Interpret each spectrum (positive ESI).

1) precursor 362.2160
84.081 6 C5H10N+
86.096 6 C5H12N+
149.060 7 C9H9O2+
151.075 100 C9H11O2+
156.066 24 C7H10NO3+
163.073 7
172.133 9 C9H18NO2+
206.081 21
213.086 5
225.112 52
302.196 28 C15H28NO5+ loss of C2H4O2
326.233 11
344.242 8
362.214 10 C17H32NO7+ precursor
Call: Likely formula C17H31NO7 ([M+H]+, ion C17H32NO7+). A better scan would help confirm this. Observed at 3.0 min.

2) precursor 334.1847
151.075 100 C9H11O2+
188.070 14
225.112 53 C12H17O4+
228.160 4
Call: Ion formula probably C15H28NO7+. A better scan would help confirm this. Observed at 3.0 min.

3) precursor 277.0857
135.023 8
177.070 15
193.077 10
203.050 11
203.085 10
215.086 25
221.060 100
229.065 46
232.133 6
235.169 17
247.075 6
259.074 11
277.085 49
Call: Neutral losses: C2H2O3 to 203.085. Ranked ion formulas (unconfirmed): C18H13O3+, score 0.61. Under C18H13O3+: fragments: 259.074 C18H11O2+, 247.075 C17H11O2+, 229.065 C17H9O+, 221.060 C15H9O2+, 215.086 C17H11+, 203.085 C16H11+, 177.070 C14H9+. Observed at 3.0 min.

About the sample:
Organism or sample type: Ceratotherium simum
Mass spectrometer: Q Exactive
Preparation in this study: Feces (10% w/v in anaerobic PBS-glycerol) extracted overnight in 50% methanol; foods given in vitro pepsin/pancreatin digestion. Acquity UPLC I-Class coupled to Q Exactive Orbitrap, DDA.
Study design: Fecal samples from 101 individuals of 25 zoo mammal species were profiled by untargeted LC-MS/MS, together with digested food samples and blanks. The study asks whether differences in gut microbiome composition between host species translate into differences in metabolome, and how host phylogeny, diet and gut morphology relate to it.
Method: LC-MS/MS, Q Exactive, DDA
Extract: 50% methanol
Material: feces
Project: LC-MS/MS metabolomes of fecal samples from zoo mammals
Keywords: Feces
Repository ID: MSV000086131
